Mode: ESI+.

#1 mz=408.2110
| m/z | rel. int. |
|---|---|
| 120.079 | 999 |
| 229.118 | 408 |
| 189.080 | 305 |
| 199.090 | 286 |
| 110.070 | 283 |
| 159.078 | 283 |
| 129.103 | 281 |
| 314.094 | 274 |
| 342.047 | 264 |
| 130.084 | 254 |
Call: By mass alone: 129.103 C6H13N2O+, 110.070 C5H8N3+. Often a marker: 110.070 (histidine immonium); isomers are possible. Elutes at 3.0 min.

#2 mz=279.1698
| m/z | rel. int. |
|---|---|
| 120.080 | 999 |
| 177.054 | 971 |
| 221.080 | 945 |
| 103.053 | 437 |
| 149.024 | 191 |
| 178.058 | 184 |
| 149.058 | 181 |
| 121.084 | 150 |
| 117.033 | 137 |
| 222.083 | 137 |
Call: Tentative composition C15H23N2O3+. (p = 0.53). Elutes at 3.1 min.
Assigned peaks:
  m/z 117.033 C8H5O+
  m/z 120.080 C8H10N+
  m/z 149.024 C8H5O3+
  m/z 149.058 C9H9O2+
  m/z 177.054 C10H9O3+

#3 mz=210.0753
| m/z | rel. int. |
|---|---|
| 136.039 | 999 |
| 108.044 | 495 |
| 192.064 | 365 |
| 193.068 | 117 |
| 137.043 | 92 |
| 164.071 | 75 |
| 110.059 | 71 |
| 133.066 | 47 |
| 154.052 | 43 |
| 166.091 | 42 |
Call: [M+H]+ of C10H11NO4, probably 2-hydroxy-5-(propanoylamino)benzoic acid, CCC(=O)Nc1ccc(O)c(C(=O)O)c1. Likely class: Benzene and substituted derivatives. (p = 0.77). Elutes at 3.1 min.
Assigned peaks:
  m/z 108.044 C6H6NO+
  m/z 110.059 C6H8NO+
  m/z 136.039 C7H6NO2+ loss of C3H6O2
  m/z 164.071 C9H10NO2+ loss of CH2O2
  m/z 192.064 C10H10NO3+ loss of H2O
Possible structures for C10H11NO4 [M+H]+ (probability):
  2-hydroxy-5-(propanoylamino)benzoic acid, CCC(=O)Nc1ccc(O)c(C(=O)O)c1: 0.77
  something else: 0.23

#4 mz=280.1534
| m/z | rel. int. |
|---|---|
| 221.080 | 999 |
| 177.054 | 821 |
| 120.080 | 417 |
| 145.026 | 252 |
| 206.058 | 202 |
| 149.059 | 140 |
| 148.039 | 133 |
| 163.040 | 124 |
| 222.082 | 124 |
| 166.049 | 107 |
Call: [M]+ of C15H22NO4, probably Feruloylcholine, COc1cc(C=CC(=O)OCC[N+](C)(C)C)ccc1O. Likely class: Cinnamic acids and derivatives. (p = 0.71). Elutes at 3.1 min.
Assigned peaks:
  m/z 120.080 C8H10N+
  m/z 148.039 C8H6NO2+
  m/z 149.059 C9H9O2+ from *C=Cc1ccc(O)c(OC)c1
  m/z 166.049 C8H8NO3+
  m/z 177.054 C10H9O3+ feruloyl acylium
  m/z 221.080 C12H13O4+ from *CCOC(=O)C=Cc1ccc(O)c(OC)c1
Possible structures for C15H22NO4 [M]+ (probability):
  Feruloylcholine, COc1cc(C=CC(=O)OCC[N+](C)(C)C)ccc1O: 0.71
  COc1ccc(C=CC(=O)OCC[N+](C)(C)C)cc1O: 0.05
  something else: 0.24

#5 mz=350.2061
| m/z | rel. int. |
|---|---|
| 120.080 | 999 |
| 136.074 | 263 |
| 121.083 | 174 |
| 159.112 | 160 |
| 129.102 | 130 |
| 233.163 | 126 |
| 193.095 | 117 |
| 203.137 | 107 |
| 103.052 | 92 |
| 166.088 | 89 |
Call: Likely formula C18H27N3O4 ([M+H]+, ion C18H28N3O4+). (p = 0.82). Elutes at 3.1 min.
Assigned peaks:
  m/z 120.080 C8H10N+
  m/z 129.102 C6H13N2O+
  m/z 136.074 C8H10NO+
  m/z 159.112 C7H15N2O2+
  m/z 193.095 C10H13N2O2+
  m/z 203.137 C9H19N2O3+
  m/z 233.163 C14H21N2O+
Possible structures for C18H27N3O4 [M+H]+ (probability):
  Phe-Ala-Ile, CCC(C)C(NC(=O)C(C)NC(=O)C(N)Cc1ccccc1)C(=O)O: 0.15
  Phe-Ile-Ala, CCC(C)C(NC(=O)C(N)Cc1ccccc1)C(=O)NC(C)C(=O)O: 0.06
  Phe-Leu-Ala, CC(C)CC(NC(=O)C(N)Cc1ccccc1)C(=O)NC(C)C(=O)O: 0.04
  something else: 0.75

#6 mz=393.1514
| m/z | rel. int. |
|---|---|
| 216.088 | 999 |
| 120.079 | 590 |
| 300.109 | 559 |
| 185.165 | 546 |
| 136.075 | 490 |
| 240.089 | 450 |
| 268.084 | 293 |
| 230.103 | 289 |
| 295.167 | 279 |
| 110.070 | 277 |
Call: Tentative composition C16H21N6O6+. (p = 0.59). Elutes at 3.1 min.
Assigned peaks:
  m/z 110.070 C5H8N3+
  m/z 120.079 C8H10N+
  m/z 136.075 C8H10NO+
  m/z 216.088 C10H10N5O+
  m/z 230.103 C11H12N5O+
  m/z 300.109 C14H14N5O3+ loss of C2H7NO3
Possible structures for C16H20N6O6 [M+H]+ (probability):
  COC(=O)NC(C(=O)OC)C(O)Cc1c(C)nc2n(C)c3nc[nH]c3c(=O)n12: 0.23
  something else: 0.77

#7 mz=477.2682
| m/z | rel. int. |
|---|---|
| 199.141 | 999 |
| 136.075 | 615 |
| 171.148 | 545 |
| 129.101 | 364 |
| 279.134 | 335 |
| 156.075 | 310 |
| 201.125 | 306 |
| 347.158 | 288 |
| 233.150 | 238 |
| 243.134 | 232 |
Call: Likely formula C24H36N4O6 ([M+H]+, ion C24H37N4O6+). This scan alone may not settle the call. (p = 0.80). Elutes at 3.2 min.
Assigned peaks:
  m/z 129.101 C6H13N2O+
  m/z 136.075 C8H10NO+
  m/z 156.075 C6H10N3O2+
  m/z 171.148 C9H19N2O+
  m/z 201.125 C12H15N3+•
  m/z 233.150 C10H21N2O4+
  m/z 243.134 C11H19N2O4+
  m/z 279.134 C14H19N2O4+
  m/z 347.158 C18H23N2O5+
Possible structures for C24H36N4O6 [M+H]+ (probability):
  CC(C)C(N)C(=O)NC(C(=O)NC(Cc1ccc(O)cc1)C(=O)N1CCCC1C(=O)O)C(C)C (in silico): 0.15
  something else: 0.85

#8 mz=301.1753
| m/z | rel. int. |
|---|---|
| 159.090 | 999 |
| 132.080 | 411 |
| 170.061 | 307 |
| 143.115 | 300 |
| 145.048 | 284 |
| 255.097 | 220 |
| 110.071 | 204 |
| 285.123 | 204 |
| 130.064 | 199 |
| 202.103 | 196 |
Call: Not annotated. Elutes at 3.3 min.

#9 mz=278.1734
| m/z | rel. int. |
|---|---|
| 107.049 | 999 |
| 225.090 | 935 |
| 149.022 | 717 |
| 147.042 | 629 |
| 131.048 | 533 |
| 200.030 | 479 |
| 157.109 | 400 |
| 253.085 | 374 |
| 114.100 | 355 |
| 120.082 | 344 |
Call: By mass alone: 107.049 C7H7O+. Elutes at 3.4 min.

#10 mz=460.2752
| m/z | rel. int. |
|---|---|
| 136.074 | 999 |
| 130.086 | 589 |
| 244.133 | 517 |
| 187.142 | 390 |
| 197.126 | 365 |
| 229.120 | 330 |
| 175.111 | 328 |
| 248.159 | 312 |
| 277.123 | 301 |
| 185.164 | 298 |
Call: No annotation. Elutes at 3.4 min.

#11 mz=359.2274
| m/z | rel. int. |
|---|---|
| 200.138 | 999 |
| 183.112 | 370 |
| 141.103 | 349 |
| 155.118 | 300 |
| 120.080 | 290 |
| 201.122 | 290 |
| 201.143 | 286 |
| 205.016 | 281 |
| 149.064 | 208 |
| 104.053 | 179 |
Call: [M+H]+ of C16H30N4O5; a weak lead is Asn-Ile-Leu, CCC(C)C(NC(=O)C(N)CC(N)=O)C(=O)NC(CC(C)C)C(=O)O or something close to it. This scan alone may not settle the call. (p = 0.51). Elutes at 3.4 min.
Assigned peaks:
  m/z 120.080 C8H10N+
  m/z 141.103 C7H13N2O+
  m/z 155.118 C8H15N2O+
  m/z 183.112 C9H15N2O2+
  m/z 200.138 C9H18N3O2+
  m/z 201.122 C9H17N2O3+

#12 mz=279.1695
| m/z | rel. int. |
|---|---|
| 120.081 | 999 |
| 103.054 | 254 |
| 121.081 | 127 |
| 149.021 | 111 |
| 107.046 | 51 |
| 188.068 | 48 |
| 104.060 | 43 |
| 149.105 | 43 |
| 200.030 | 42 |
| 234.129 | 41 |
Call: [M+H]+ of C15H22N2O3; a weak lead is Phenylalanylisoleucine, CCC(C)C(NC(=O)C(N)Cc1ccccc1)C(=O)O or something close to it. Likely class: Carboxylic acids and derivatives. (p = 0.59). Elutes at 3.5 min.
Assigned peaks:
  m/z 103.054 C8H7+
  m/z 120.081 C8H10N+
Possible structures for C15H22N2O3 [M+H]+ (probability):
  Phenylalanylisoleucine, CCC(C)C(NC(=O)C(N)Cc1ccccc1)C(=O)O: 0.16
  H-Phe-Leu-OH, CC(C)CC(NC(=O)C(N)Cc1ccccc1)C(=O)O: 0.13
  something else: 0.71

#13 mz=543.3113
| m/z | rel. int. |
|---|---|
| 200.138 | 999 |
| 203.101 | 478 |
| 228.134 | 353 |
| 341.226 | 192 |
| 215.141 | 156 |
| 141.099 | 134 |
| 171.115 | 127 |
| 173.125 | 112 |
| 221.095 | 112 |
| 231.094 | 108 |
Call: Not annotated. Elutes at 3.5 min.

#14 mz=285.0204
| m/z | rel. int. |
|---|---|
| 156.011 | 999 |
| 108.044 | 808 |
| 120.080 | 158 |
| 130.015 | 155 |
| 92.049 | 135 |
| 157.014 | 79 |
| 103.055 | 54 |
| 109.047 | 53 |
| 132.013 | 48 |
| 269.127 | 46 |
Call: [M+H]+ of C10H9ClN4O2S, probably Sulfachloropyridazine, Nc1ccc(S(=O)(=O)Nc2ccc(Cl)nn2)cc1. Likely class: Benzene and substituted derivatives. (p = 0.88). Elutes at 3.5 min.
Assigned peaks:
  m/z 92.049 C6H6N+ from *c1ccc(N)cc1
  m/z 103.055 C8H7+
  m/z 108.044 C6H6NO+
  m/z 120.080 C8H10N+
  m/z 130.015 C4H5ClN3+ from *Nc1ccc(Cl)nn1
  m/z 156.011 C6H6NO2S+ from *S(=O)(=O)c1ccc(N)cc1
Possible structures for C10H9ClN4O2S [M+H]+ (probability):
  Sulfachloropyridazine, Nc1ccc(S(=O)(=O)Nc2ccc(Cl)nn2)cc1: 0.88
  Sulfaclozine, Nc1ccc(S(=O)(=O)Nc2cncc(Cl)n2)cc1: 0.04
  something else: 0.08

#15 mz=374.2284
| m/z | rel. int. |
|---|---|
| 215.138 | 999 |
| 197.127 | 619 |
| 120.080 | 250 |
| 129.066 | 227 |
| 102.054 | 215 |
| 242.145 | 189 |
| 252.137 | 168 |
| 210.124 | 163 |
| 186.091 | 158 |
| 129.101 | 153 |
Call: Tentative composition C17H32N3O6+. (p = 0.52). Elutes at 3.5 min.
Assigned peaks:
  m/z 102.054 C4H8NO2+
  m/z 120.080 C8H10N+
  m/z 129.066 C5H9N2O2+
  m/z 129.101 C6H13N2O+
  m/z 186.091 C12H12NO+
  m/z 197.127 C10H17N2O2+
  m/z 210.124 C10H16N3O2+
  m/z 215.138 C10H19N2O3+
Possible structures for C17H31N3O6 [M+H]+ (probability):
  Glu-Ile-Leu, CCC(C)C(NC(=O)C(N)CCC(=O)O)C(=O)NC(CC(C)C)C(=O)O: 0.15
  Leu-Glu-Leu, CC(C)CC(N)C(=O)NC(CCC(=O)O)C(=O)NC(CC(C)C)C(=O)O: 0.04
  Leu-Glu-Ile, CCC(C)C(NC(=O)C(CCC(=O)O)NC(=O)C(N)CC(C)C)C(=O)O: 0.03
  something else: 0.78

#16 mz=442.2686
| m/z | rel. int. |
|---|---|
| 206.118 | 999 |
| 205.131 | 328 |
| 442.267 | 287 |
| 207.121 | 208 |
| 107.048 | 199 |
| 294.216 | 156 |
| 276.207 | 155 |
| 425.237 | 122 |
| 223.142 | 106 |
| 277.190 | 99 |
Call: Likely formula C25H35N3O4 ([M+H]+, ion C25H36N3O4+). Likely class: Phenols. This scan alone may not settle the call. (p = 0.77). Elutes at 3.7 min.
Assigned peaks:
  m/z 107.048 C7H7O+
  m/z 206.118 C12H16NO2+
  m/z 223.142 C12H19N2O2+
  m/z 277.190 C16H25N2O2+
  m/z 294.216 C16H28N3O2+
  m/z 442.267 C25H36N3O4+ precursor
Possible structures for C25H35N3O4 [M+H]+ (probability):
  O=C(CCc1ccc(O)cc1)NCCCCNCCCNC(=O)CCc1ccc(O)cc1 (in silico): 0.08
  NCCCCN(CCCNC(=O)CCc1ccc(O)cc1)C(=O)CCc1ccc(O)cc1 (in silico): 0.07
  something else: 0.85

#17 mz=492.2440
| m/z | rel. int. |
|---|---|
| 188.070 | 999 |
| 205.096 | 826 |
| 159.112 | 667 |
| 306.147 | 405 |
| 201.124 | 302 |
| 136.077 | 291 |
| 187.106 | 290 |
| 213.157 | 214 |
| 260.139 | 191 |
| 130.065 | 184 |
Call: Likely formula C23H33N5O7 ([M+H]+, ion C23H34N5O7+). This scan alone may not settle the call. (p = 0.92). Elutes at 3.7 min.
Assigned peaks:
  m/z 130.065 C9H8N+
  m/z 159.112 C7H15N2O2+
  m/z 187.106 C8H15N2O3+
  m/z 188.070 C11H10NO2+
  m/z 201.124 C9H17N2O3+
  m/z 205.096 C11H13N2O2+
  m/z 260.139 C14H18N3O2+
  m/z 306.147 C20H20NO2+
Possible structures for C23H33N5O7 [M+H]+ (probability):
  CC(C)C(NC(=O)C(N)CO)C(=O)NC(C(=O)NC(Cc1c[nH]c2ccccc12)C(=O)O)C(C)O (in silico): 0.16
  something else: 0.84

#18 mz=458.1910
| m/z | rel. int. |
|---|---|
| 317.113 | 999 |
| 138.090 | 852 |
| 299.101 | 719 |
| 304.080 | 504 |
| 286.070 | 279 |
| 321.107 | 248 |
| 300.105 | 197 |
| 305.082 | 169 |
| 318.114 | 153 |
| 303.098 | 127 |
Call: Tentative composition C23H28N3O7+. (p = 0.82). Elutes at 3.7 min.
Assigned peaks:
  m/z 138.090 C8H12NO+
  m/z 286.070 C15H12NO5+
  m/z 299.101 C16H15N2O4+
  m/z 303.098 C15H15N2O5+
  m/z 304.080 C15H14NO6+
  m/z 317.113 C16H17N2O5+
  m/z 321.107 C15H17N2O6+

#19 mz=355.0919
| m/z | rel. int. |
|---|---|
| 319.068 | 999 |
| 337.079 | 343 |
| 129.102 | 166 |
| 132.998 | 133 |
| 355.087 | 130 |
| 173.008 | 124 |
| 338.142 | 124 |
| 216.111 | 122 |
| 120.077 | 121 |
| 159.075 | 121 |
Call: Tentative composition C18H15N2O6+. This scan alone may not settle the call. Elutes at 3.7 min.

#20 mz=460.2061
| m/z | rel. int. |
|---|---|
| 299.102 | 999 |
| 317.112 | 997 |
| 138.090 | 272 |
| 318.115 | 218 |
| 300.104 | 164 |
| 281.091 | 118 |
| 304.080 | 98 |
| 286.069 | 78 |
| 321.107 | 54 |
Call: Tentative composition C23H30N3O7+. (p = 0.73). Elutes at 3.8 min.
Assigned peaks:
  m/z 138.090 C8H12NO+
  m/z 281.091 C16H13N2O3+
  m/z 286.069 C15H12NO5+
  m/z 299.102 C16H15N2O4+
  m/z 304.080 C15H14NO6+
  m/z 317.112 C16H17N2O5+
  m/z 321.107 C15H17N2O6+

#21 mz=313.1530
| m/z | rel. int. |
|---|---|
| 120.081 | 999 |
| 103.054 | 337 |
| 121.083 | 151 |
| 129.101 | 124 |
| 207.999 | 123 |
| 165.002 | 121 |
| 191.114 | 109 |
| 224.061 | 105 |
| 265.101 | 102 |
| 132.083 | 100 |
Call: Tentative composition C18H21N2O3+. (p = 0.66). Elutes at 3.8 min.
Assigned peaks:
  m/z 103.054 C8H7+
  m/z 120.081 C8H10N+
  m/z 129.101 C6H13N2O+
Possible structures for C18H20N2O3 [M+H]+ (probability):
  Phe-Phe, NC(Cc1ccccc1)C(=O)NC(Cc1ccccc1)C(=O)O: 0.38
  something else: 0.62

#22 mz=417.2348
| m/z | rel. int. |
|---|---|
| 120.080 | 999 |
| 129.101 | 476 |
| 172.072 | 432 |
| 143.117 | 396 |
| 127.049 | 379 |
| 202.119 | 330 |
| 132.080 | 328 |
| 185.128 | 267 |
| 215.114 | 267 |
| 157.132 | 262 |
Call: By mass alone: 132.080 C9H10N+, 120.080 C8H10N+. Often a marker: 120.080 (phenylalanine immonium); isomers are possible. Elutes at 3.8 min.

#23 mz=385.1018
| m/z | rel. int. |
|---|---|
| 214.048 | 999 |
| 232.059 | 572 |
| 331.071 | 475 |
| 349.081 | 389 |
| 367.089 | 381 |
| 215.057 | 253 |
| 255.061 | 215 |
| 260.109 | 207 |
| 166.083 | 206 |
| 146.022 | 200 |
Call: Candidate ion formulas, none certain: C19H17N2O7+ 0.77. If right, neutral C19H16N2O7, [M+H]+. Assuming C19H17N2O7+: fragments: 367.089 C19H15N2O6+, 349.081 C19H13N2O5+, 331.071 C19H11N2O4+, 255.061 C10H11N2O6+, 232.059 C12H10NO4+, 214.048 C12H8NO3+. Mass differences fit H2O to 367.089, 2 H2O to 349.081, 3 H2O to 331.071. Elutes at 3.8 min.

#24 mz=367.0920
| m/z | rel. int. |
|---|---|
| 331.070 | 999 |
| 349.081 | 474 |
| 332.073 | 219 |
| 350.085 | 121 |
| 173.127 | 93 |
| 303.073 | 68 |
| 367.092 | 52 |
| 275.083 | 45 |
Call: Candidate ion formulas, none certain: C17H17F2N2O3S+ 0.69. If right, neutral C17H16F2N2O3S, [M+H]+. Assuming C17H17F2N2O3S+: fragments: 349.081 C17H15F2N2O2S+, 331.070 C17H13F2N2OS+, 303.073 C16H13F2N2S+. Mass differences fit H2O to 349.081, 2 H2O to 331.070. Elutes at 3.9 min.

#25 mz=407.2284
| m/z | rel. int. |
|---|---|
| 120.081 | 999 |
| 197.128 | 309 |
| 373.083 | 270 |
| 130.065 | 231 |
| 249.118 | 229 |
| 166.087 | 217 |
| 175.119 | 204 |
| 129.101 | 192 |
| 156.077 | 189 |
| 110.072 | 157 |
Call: Tentative composition C20H31N4O5+. This scan alone may not settle the call. (p = 0.78). Elutes at 3.9 min.
Assigned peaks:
  m/z 110.072 C5H8N3+
  m/z 120.081 C8H10N+
  m/z 129.101 C6H13N2O+
  m/z 130.065 C9H8N+
  m/z 156.077 C6H10N3O2+
  m/z 175.119 C6H15N4O2+
  m/z 197.128 C10H17N2O2+
  m/z 249.118 C8H17N4O5+

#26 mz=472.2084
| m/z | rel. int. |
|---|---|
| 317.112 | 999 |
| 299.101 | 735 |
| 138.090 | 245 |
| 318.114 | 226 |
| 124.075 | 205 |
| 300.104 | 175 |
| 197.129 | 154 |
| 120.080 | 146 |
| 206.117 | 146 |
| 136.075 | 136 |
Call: By mass alone: 120.080 C8H10N+. Elutes at 3.9 min.

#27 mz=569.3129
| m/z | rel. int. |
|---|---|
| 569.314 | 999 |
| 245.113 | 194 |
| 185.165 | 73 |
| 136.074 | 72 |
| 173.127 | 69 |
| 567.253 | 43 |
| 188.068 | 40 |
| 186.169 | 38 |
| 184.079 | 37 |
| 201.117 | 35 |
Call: Tentative composition C24H50NaO13+. Another ion of the same compound would help confirm this. Elutes at 3.9 min.

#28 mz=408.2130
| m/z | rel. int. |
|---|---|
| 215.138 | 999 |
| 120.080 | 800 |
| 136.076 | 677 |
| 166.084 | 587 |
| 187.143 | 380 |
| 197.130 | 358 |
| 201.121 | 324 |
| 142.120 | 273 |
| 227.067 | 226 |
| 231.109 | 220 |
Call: Likely formula C20H29N3O6 ([M+H]+, ion C20H30N3O6+). (p = 0.94). Elutes at 4.0 min.
Assigned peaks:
  m/z 120.080 C8H10N+
  m/z 136.076 C8H10NO+
  m/z 187.143 C9H19N2O2+
  m/z 201.121 C9H17N2O3+
  m/z 215.138 C10H19N2O3+
  m/z 227.067 C9H11N2O5+
Possible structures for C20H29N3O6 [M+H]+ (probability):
  Glu-Ile-Phe, CCC(C)C(NC(=O)C(N)CCC(=O)O)C(=O)NC(Cc1ccccc1)C(=O)O: 0.07
  Leu-Glu-Phe, CC(C)CC(N)C(=O)NC(CCC(=O)O)C(=O)NC(Cc1ccccc1)C(=O)O: 0.04
  something else: 0.89

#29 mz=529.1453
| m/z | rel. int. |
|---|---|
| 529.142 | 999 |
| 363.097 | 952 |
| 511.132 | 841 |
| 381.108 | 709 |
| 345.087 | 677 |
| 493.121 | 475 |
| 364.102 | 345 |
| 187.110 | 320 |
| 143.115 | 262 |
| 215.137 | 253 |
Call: Mass differences fit H2O to 511.132, 2 H2O to 493.121. Elutes at 4.0 min.

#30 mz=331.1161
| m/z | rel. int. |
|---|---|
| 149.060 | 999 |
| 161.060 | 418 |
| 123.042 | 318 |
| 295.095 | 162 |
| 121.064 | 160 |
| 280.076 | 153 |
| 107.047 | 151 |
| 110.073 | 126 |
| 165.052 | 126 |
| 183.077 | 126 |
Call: Likely formula C18H18O6 ([M+H]+, ion C18H19O6+). (p = 0.79). Elutes at 4.0 min.
Assigned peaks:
  m/z 121.064 C8H9O+
  m/z 149.060 C9H9O2+
  m/z 161.060 C10H9O2+
  m/z 295.095 C18H15O4+ loss of 2 H2O

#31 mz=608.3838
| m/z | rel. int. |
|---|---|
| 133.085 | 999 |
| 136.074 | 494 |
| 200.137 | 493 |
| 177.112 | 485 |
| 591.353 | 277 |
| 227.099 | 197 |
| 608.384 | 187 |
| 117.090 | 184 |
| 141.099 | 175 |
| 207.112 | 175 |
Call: Ion formula C26H58NO14+; adduct and structure open. This scan alone may not settle the call. Elutes at 4.1 min.

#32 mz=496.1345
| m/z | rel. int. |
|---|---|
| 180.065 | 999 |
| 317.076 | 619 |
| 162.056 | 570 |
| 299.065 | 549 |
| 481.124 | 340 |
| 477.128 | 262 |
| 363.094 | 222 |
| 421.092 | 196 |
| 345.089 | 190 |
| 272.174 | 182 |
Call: Unknown. Elutes at 4.1 min.

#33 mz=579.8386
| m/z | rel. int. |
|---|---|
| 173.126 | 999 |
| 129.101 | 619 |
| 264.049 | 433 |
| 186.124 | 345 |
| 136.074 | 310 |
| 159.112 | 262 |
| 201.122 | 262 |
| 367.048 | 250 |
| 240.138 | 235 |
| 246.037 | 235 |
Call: No annotation. Elutes at 4.1 min.

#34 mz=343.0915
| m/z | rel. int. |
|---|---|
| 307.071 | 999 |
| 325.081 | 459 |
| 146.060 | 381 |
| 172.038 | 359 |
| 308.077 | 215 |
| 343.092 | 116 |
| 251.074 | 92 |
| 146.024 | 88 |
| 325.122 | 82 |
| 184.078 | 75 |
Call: Likely formula C17H14N2O6 ([M+H]+, ion C17H15N2O6+). (p = 0.88). Elutes at 4.1 min.
Assigned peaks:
  m/z 146.060 C9H8NO+
  m/z 172.038 C10H6NO2+
  m/z 307.071 C17H11N2O4+ loss of 2 H2O
  m/z 325.081 C17H13N2O5+ loss of H2O
  m/z 343.092 C17H15N2O6+ precursor

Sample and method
Listed for the study as a whole: Homo sapiens, Rattus norvegicus
MS platform: maXis
Preparation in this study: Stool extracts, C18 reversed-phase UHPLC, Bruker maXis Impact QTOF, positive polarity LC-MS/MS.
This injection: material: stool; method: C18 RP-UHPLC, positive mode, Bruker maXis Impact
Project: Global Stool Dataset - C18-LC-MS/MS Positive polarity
